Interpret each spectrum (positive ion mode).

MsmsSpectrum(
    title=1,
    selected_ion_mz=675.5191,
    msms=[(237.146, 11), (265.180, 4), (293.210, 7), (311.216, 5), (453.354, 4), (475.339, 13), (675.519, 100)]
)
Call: Ion formula probably C39H72NaO7+. Elutes at 718 s.
Fragment ions: m/z 237.146 C12H22NaO3+; m/z 265.180 C16H25O3+; m/z 293.210 C18H29O3+; m/z 453.354 C25H50NaO5+; m/z 475.339 C27H48NaO5+; m/z 675.519 C39H72NaO7+ precursor

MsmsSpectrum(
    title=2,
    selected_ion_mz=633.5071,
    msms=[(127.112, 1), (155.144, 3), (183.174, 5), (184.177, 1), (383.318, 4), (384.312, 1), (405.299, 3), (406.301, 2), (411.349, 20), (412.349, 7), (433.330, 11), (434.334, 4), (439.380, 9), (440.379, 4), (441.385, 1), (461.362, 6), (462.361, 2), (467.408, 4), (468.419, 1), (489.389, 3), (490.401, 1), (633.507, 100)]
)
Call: Composition C37H70NaO6+; not identified further. This scan alone may not settle the call. Elutes at 782 s.

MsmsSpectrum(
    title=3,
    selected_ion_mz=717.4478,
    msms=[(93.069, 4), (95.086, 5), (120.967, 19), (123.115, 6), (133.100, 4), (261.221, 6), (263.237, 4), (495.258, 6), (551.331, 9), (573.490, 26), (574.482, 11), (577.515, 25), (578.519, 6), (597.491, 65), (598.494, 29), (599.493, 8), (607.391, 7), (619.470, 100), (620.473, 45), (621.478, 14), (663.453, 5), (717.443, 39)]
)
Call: Likely formula C39H67O8P ([M+Na]+, ion C39H67NaO8P+). Elutes at 707 s.

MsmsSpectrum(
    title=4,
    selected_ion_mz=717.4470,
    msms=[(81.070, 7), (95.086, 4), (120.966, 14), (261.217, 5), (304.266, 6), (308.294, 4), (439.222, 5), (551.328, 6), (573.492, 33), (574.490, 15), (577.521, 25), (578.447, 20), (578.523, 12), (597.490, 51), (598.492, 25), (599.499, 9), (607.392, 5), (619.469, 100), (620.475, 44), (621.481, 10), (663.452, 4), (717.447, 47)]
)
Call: Likely formula C39H67O8P ([M+Na]+, ion C39H67NaO8P+). Elutes at 705 s.

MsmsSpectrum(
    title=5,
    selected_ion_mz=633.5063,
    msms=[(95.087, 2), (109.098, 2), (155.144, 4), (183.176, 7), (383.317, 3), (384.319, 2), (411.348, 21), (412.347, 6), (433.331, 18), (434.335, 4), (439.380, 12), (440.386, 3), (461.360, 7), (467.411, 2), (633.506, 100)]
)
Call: Composition C37H70NaO6+; not identified further. This scan alone may not settle the call. Elutes at 781 s.

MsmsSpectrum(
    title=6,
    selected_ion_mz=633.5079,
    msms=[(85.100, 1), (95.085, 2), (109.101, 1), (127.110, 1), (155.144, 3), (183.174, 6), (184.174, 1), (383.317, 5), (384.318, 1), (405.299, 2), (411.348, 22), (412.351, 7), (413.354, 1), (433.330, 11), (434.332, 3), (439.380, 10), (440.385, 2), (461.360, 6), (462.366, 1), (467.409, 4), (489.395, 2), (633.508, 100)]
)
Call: Composition C37H70NaO6+; not identified further. This scan alone may not settle the call. Elutes at 786 s.

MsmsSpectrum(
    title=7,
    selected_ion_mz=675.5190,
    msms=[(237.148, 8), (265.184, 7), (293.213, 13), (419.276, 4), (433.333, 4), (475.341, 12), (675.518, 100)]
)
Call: Ion formula probably C39H72NaO7+. This scan alone may not settle the call. Elutes at 717 s.

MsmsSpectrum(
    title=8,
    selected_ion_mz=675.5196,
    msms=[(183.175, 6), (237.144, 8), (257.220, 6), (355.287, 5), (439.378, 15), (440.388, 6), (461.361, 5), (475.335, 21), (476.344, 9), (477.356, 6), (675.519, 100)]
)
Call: Ion formula probably C39H72NaO7+. This scan alone may not settle the call. Elutes at 699 s.

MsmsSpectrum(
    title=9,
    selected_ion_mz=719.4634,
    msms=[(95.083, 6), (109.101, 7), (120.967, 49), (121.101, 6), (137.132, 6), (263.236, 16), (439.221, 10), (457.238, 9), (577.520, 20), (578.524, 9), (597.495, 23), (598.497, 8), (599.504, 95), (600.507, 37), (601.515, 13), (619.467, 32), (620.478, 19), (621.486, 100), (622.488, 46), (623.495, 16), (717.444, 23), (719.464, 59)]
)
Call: A weak lead: PA 36:4, C39H69O8P, [M+Na]+. Elutes at 777 s.

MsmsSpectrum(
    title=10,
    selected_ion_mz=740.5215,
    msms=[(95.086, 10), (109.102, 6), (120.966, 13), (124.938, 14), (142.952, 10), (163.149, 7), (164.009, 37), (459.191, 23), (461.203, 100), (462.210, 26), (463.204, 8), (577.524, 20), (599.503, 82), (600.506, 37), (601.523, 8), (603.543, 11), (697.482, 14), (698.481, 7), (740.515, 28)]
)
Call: Ion formula probably C41H75NO8P+. This scan alone may not settle the call. Elutes at 776 s.

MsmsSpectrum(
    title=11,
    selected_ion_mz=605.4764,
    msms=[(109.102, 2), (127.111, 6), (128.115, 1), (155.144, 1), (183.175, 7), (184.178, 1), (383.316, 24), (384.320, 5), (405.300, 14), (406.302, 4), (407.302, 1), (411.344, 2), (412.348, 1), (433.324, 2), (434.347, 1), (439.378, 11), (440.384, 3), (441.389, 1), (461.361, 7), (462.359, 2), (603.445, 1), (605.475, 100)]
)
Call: Ion formula probably C35H66NaO6+. This scan alone may not settle the call. Elutes at 734 s.

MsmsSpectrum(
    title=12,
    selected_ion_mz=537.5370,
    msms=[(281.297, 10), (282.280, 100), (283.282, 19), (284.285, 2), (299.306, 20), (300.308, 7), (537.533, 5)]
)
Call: Composition C34H69N2O2+; not identified further. Elutes at 718 s.

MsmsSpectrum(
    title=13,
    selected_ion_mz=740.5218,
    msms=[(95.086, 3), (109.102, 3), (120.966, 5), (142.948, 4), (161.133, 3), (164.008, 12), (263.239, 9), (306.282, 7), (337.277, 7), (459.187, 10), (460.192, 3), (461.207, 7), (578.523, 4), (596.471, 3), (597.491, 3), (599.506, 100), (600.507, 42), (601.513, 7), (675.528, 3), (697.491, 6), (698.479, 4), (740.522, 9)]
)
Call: Composition C41H75NO8P+; not identified further. This scan alone may not settle the call. Elutes at 717 s.

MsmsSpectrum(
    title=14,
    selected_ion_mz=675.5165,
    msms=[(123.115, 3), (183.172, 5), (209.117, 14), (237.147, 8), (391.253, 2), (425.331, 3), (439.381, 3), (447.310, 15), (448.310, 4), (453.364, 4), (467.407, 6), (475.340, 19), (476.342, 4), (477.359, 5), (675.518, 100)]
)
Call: Ion formula probably C39H72NaO7+. This scan alone may not settle the call. Elutes at 703 s.

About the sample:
Source given for the study: food metagenome
Instrument: maXis
Sample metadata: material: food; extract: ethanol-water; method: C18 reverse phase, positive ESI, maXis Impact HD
Title: GFOP - Food - Plate1-26;28
Repository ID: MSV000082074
